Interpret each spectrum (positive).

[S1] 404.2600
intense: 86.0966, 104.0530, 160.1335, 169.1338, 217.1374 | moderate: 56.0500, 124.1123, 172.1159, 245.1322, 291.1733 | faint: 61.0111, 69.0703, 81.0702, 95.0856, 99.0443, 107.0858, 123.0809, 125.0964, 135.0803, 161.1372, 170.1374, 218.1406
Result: Low-mass fragments fit 160.1335 C8H18NO2+, 124.1123 C8H14N+, 86.0966 C5H12N+, 56.0500 C3H6N+. Often a marker: 86.0966 (leucine or isoleucine immonium); isomers are possible. Observed at 205 s.

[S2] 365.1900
intense: 73.0652 [C4H9O+], 365.1937 [precursor] | moderate: 55.0548 [C4H7+], 81.0701 [C6H9+], 99.0442 [C5H7O2+], 107.0857 [C8H11+], 109.0648 [C7H9O+], 123.0804, 125.0966, 131.1069 [C7H15O2+], 195.1000 [C9H16NaO3+], 209.1153 [C10H18NaO3+], 347.1849 [C18H28NaO5+ loss of H2O] | faint: 93.0700 [C7H9+], 95.0856 [C7H11+], 97.0649 [C6H9O+], 121.1009, 123.0421 [C5H8NaO2+], 133.1013, 135.0799 [C9H11O+], 155.1071 [C9H15O2+], 165.0913 [C10H13O2+]
Result: Tentative composition C18H30NaO6+. Observed at 205 s.

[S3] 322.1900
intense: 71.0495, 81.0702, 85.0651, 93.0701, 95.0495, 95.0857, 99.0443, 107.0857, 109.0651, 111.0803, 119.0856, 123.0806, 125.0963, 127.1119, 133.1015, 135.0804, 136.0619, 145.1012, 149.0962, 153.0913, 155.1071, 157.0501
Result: Low-mass fragments fit 155.1071 C9H15O2+, 145.1012 C11H13+, 119.0856 C9H11+, 109.0651 C7H9O+, 107.0857 C8H11+, 99.0443 C5H7O2+, 95.0857 C7H11+, 95.0495 C6H7O+, 93.0701 C7H9+, 85.0651 C5H9O+, 81.0702 C6H9+, 71.0495 C4H7O+. Observed at 207 s.

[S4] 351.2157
intense: 351.2149 [precursor] | moderate: 333.2060 [C20H29O4+ loss of H2O] | faint: 93.0700 [C7H9+], 95.0855 [C7H11+], 99.0442 [C5H7O2+], 107.0858 [C8H11+], 109.0648 [C7H9O+], 111.0805 [C7H11O+], 119.0855 [C9H11+], 123.0806, 125.0963, 133.1015, 135.0805 [C9H11O+], 145.1012 [C11H13+], 149.0964 [C10H13O+], 153.0912 [C9H13O2+], 165.0908 [C10H13O2+], 183.1018 [C10H15O3+], 287.0569, 287.2002 [C19H27O2+ loss of CH2O2 + H2O], 293.1739 [C17H25O4+ loss of C3H6O], 315.1952 [C20H27O3+ loss of 2 H2O]
Result: The ion is C20H31O5+. A better scan would help confirm this. Observed at 207 s.

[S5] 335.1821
intense: 277.1776 [C15H26NaO3+ loss of C2H2O2], 335.1829 [precursor] | moderate: 93.0698 [C7H9+], 95.0857 [C7H11+], 107.0855 [C8H11+], 109.0648 [C7H9O+], 123.0806, 125.0962, 135.0806 [C9H11O+], 247.1698 [C16H23O2+ loss of CH5NaO3], 271.0852, 277.1441, 289.0959, 317.2106 | faint: 81.0703 [C6H9+], 85.0650 [C5H9O+], 99.0442 [C5H7O2+], 111.0807 [C7H11O+], 119.0855 [C9H11+], 149.0963 [C10H13O+], 151.0753 [C9H11O2+], 317.1742 [C17H26NaO4+ loss of H2O]
Result: Ion C17H28NaO5+, likely [M+Na]+ of C17H28O5; structure open. Another ion of the same compound would help confirm this. Observed at 208 s.

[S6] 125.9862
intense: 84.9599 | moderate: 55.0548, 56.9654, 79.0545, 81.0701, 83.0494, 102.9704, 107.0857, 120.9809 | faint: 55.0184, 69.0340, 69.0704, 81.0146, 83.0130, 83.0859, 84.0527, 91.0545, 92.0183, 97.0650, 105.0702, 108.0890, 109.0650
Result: Unassigned. Observed at 208 s.

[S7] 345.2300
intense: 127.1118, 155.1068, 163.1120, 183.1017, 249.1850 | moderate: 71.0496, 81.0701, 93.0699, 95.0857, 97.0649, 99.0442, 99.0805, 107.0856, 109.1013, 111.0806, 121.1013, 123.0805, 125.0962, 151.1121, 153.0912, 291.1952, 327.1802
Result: Candidate ion formulas, none certain: C17H34N2O3P+ (score 0.21, explains 95%). Low-mass fragments fit 151.1121 C10H15O+, 109.1013 C8H13+, 107.0856 C8H11+, 95.0857 C7H11+, 93.0699 C7H9+, 81.0701 C6H9+, 71.0496 C4H7O+. Observed at 208 s.

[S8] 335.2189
intense: 277.1770 [C15H26NaO3+ loss of C3H6O], 335.2200 [precursor] | moderate: 93.0701 [C7H9+], 95.0857 [C7H11+], 123.0805, 125.0962, 247.1694 [C16H23O2+ loss of C2H9NaO2], 271.0854, 277.1445, 317.2104 [C18H30NaO3+ loss of H2O] | faint: 81.0701 [C6H9+], 85.0651 [C5H9O+], 99.0442 [C5H7O2+], 107.0857 [C8H11+], 109.0649 [C7H9O+], 111.0806 [C7H11O+], 119.0857 [C9H11+], 135.0807 [C9H11O+], 149.0964 [C10H13O+], 151.0757 [C9H11O2+], 289.0961, 317.1743
Result: Ion C18H32NaO4+, likely [M+Na]+ of C18H32O4; structure open. A better scan would help confirm this. Observed at 208 s.

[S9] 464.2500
intense: 139.0755 [C8H11O2+], 167.0705 [C9H11O3+], 227.1281 [C12H19O4+], 245.1386 [C12H21O5+], 411.2011 [C21H31O8+ loss of 2 H2O + NH3], 429.2118 [C21H33O9+ loss of H2O + NH3] | moderate: 83.0859 [C6H11+], 93.0699 [C7H9+], 97.1014 [C7H13+], 99.0442 [C5H7O2+], 107.0857 [C8H11+], 111.0805 [C7H11O+], 121.0652 [C8H9O+], 125.0962, 149.0964 [C10H13O+], 185.0809 [C9H13O4+], 189.1121 [C9H17O4+], 241.1072 [C12H17O5+], 259.1172 [C12H19O6+] | faint: 121.1015, 153.0914 [C9H13O2+], 228.1323
Result: Tentative composition C21H38NO10+. Observed at 209 s.

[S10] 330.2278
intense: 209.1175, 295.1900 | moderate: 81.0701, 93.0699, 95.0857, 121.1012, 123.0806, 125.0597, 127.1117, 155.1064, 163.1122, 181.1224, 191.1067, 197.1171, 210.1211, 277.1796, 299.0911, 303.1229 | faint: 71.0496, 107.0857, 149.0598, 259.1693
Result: Ion C17H32NO5+, likely [M+NH4]+ of C17H28O5; structure open. Some main peaks are unassigned, so the spectrum may be mixed. Observed at 209 s.

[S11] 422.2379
intense: 83.0857 [C6H11+], 125.0962, 143.0704 [C7H11O3+], 175.0966 [C8H15O4+], 189.1123 [C9H17O4+], 213.1123 [C11H17O4+], 217.1075 [C10H17O5+], 227.1281 [C12H19O4+], 231.1228 [C11H19O5+], 245.1385 [C12H21O5+], 387.2018 [C19H31O8+ loss of H2O + NH3] | moderate: 69.0703 [C5H9+], 97.1013 [C7H13+], 107.0855 [C8H11+], 111.0805 [C7H11O+], 123.0419, 125.0596 [C7H9O2+], 157.0863 [C8H13O3+], 161.0811 [C7H13O4+], 171.1018 [C9H15O3+], 199.0966 [C10H15O4+], 369.1911 [C19H29O7+ loss of 2 H2O + NH3]
Result: Tentative composition C19H36NO9+. Observed at 210 s.

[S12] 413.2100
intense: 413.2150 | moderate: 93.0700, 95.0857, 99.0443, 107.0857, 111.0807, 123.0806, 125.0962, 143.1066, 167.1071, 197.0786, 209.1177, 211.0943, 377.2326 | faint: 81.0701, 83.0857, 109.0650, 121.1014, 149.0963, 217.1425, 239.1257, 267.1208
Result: Precursor loses HCl to 377.2326. Low-mass fragments fit 107.0857 C8H11+, 95.0857 C7H11+, 93.0700 C7H9+, 83.0857 C6H11+, 81.0701 C6H9+. Observed at 211 s.

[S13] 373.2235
intense: 55.0548 [C4H7+], 83.0858 [C6H11+], 97.1013 [C7H13+], 111.0806 [C7H11O+], 125.0962, 175.0969 [C8H15O4+], 189.1123 [C9H17O4+], 373.2257 [precursor] | moderate: 67.0547 [C5H7+], 69.0703 [C5H9+], 79.0546 [C6H7+], 81.0702 [C6H9+], 93.0700 [C7H9+], 99.0442 [C5H7O2+], 107.0857 [C8H11+], 129.0910 [C7H13O2+], 135.0805 [C9H11O+], 139.0755 [C8H11O2+], 143.1068 [C8H15O2+], 157.0865 [C8H13O3+], 171.1021 [C9H15O3+], 245.1385 [C12H21O5+]
Result: Tentative composition C19H33O7+. Observed at 211 s.

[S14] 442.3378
intense: 59.0497 [C3H7O+], 117.0911 [C6H13O2+] | moderate: 57.0341 [C3H5O+], 175.1332 [C9H19O3+] | faint: 81.0702, 95.0856, 99.0441, 99.0805, 101.0964, 107.0859, 109.0649, 111.0808, 115.0753, 121.1015, 123.0805, 125.0960, 127.0752, 135.0805, 153.0910, 233.1750 [C12H25O4+], 251.1856, 425.3114
Result: [M+NH4]+ of C21H44O8, probably PPG (7), CC(O)COC(C)COC(C)COC(C)COC(C)COC(C)COC(C)CO. Observed at 212 s.
Candidates for C21H44O8 [M+NH4]+, with the chance of each: PPG (7), CC(O)COC(C)COC(C)COC(C)COC(C)COC(C)COC(C)CO, p=85% | CC(O)COCC(C)OCC(C)OCC(C)OCC(C)OCC(C)OCC(C)O, p=3% | none of these, p=12%

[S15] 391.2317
intense: 83.0857 [C6H11+], 97.1013 [C7H13+], 111.0805 [C7H11O+], 125.0962, 149.0235 [C8H5O3+], 175.0967 [C8H15O4+], 189.1122 [C9H17O4+], 203.1278 [C10H19O4+], 217.1437 [C11H21O4+], 231.1228 [C11H19O5+], 245.1383 [C12H21O5+], 373.2232 [C19H33O7+ loss of H2O] | moderate: 55.0548 [C4H7+], 69.0702 [C5H9+], 71.0859 [C5H11+], 107.0856 [C8H11+], 129.0910 [C7H13O2+], 139.0753 [C8H11O2+], 157.0863 [C8H13O3+], 213.1123 [C11H17O4+], 227.1278 [C12H19O4+], 355.2120 [C19H31O6+ loss of 2 H2O]
Result: Tentative composition C19H35O8+. Observed at 212 s.

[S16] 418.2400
intense: 99.0442 [C5H7O2+], 167.0705 [C9H11O3+] | moderate: 55.0548 [C4H7+], 71.0496 [C4H7O+], 81.0701 [C6H9+], 83.0493 [C5H7O+], 95.0856 [C7H11+], 101.0598 [C5H9O2+], 107.0857 [C8H11+], 109.0650 [C7H9O+], 123.0805, 125.0961, 165.0913 [C10H13O2+], 168.0740, 173.0602 [C11H9O2+], 181.0498 [C9H9O4+], 191.0705 [C11H11O3+], 209.1175 [C12H17O3+], 227.1281 [C12H19O4+], 383.2070 [C20H31O7+ loss of H2O + NH3] | faint: 83.0859 [C6H11+], 192.0741
Result: Ion C20H36NO8+, likely [M+NH4]+ of C20H32O8; structure open. Observed at 213 s.

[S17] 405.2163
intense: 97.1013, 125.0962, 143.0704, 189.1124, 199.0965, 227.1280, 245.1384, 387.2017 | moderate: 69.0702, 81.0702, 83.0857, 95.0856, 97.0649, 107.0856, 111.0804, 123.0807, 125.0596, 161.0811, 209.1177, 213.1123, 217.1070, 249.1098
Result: Candidate ion formulas, none certain: C17H33N4O5S+ (score 0.16, explains 89%). Low-mass fragments fit 107.0856 C8H11+, 97.1013 C7H13+, 95.0856 C7H11+, 83.0857 C6H11+, 81.0702 C6H9+, 69.0702 C5H9+. Observed at 213 s.

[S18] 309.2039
intense: 99.0441, 291.1945, 309.2021 | moderate: 71.0495, 85.0650, 93.0700, 95.0856, 107.0492, 107.0856, 109.0649, 109.1013, 121.1012, 123.0805, 125.0962, 127.0754, 127.1118, 137.0598, 151.1118, 163.1120, 205.1225, 209.1537, 273.1846
Result: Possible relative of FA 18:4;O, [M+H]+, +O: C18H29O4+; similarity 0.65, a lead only. Candidate ion formulas, none certain: C18H29O4+ (score 0.89, explains 100%). Assuming C18H29O4+: fragments: 291.1945 C18H27O3+, 273.1846 C18H25O2+, 209.1537 C13H21O2+, 205.1225 C13H17O2+, 163.1120 C11H15O+, 151.1118 C10H15O+, 137.0598 C8H9O2+, 127.1118 C8H15O+, 127.0754 C7H11O2+, 109.1013 C8H13+, 109.0649 C7H9O+, 107.0856 C8H11+, 107.0492 C7H7O+, 99.0441 C5H7O2+, 95.0856 C7H11+, 93.0700 C7H9+, 85.0650 C5H9O+, 71.0495 C4H7O+. Precursor loses H2O to 291.1945. Observed at 214 s.

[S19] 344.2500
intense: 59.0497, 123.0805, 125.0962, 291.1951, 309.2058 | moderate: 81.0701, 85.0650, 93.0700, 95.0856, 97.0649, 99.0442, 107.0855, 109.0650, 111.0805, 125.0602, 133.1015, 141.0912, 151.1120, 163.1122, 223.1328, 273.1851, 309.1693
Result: Low-mass fragments fit 125.0602 C7H9O2+, 107.0855 C8H11+, 95.0856 C7H11+, 93.0700 C7H9+, 81.0701 C6H9+, 59.0497 C3H7O+. Observed at 214 s.

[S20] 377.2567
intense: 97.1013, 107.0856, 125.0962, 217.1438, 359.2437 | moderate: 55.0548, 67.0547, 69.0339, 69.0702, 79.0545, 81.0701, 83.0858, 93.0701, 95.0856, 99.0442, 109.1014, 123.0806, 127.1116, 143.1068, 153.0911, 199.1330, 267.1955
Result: Candidate ion formulas, none certain: C20H33N4O3+ (score 0.46, explains 100%). Low-mass fragments fit 109.1014 C8H13+, 107.0856 C8H11+, 97.1013 C7H13+, 95.0856 C7H11+, 93.0701 C7H9+, 83.0858 C6H11+, 81.0701 C6H9+, 79.0545 C6H7+, 69.0702 C5H9+, 69.0339 C4H5O+, 67.0547 C5H7+, 55.0548 C4H7+. Observed at 214 s.

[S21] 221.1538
intense: 119.0856 [C9H11+], 204.1749, 221.1540 [precursor] | moderate: 79.0545 [C6H7+], 81.0701 [C6H9+], 91.0542 [C7H7+], 93.0701 [C7H9+], 95.0492 [C6H7O+], 95.0856 [C7H11+], 105.0699 [C8H9+], 107.0856 [C8H11+], 111.0804 [C7H11O+], 123.0803, 133.1012, 135.0806 [C9H11O+ loss of C5H10O], 147.0806 [C10H11O+ loss of C4H10O], 161.0964 [C11H13O+ loss of C3H8O], 161.1328 [C12H17+ loss of C2H4O2], 163.1117 [C11H15O+ loss of C3H6O], 175.0280, 193.0377, 203.1429 [C14H19O+ loss of H2O]
Result: Ion C14H21O2+, likely [M+H]+ of C14H20O2; structure open. Observed at 214 s.

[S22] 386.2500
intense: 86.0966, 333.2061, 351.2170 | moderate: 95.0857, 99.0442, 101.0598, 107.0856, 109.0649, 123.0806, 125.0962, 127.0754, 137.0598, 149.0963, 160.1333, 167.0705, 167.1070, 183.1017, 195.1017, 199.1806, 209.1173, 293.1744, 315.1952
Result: Low-mass fragments fit 107.0856 C8H11+, 95.0857 C7H11+, 86.0966 C5H12N+. Often a marker: 86.0966 (leucine or isoleucine immonium); isomers are possible. Observed at 215 s.

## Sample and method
Species: Homo sapiens
Mass spectrometer: Q Exactive
Study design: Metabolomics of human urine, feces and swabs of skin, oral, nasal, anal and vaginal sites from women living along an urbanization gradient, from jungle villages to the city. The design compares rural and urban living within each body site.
Extract: ethanol-water (9:1)
Material: vagina
Clinical group: healthy
Method: C18 positive ESI, Q Exactive
Data set: Amerindians UrbanizationGradient
